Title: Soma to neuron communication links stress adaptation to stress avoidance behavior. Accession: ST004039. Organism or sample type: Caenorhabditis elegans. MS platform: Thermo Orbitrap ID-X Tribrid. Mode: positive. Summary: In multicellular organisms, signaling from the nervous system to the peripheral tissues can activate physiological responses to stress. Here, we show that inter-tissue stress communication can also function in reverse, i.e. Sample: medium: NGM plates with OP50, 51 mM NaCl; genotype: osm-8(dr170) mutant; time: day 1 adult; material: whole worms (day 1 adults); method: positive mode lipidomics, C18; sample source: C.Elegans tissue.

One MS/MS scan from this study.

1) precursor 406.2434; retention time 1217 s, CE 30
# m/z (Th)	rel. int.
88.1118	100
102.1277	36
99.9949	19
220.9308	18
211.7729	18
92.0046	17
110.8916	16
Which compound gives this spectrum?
By mass alone: 102.1277 C6H16N+, 88.1118 C5H14N+. Formula candidates: C19H36NO8+ (score 0.47, explains 43%). The spectrum may be mixed.
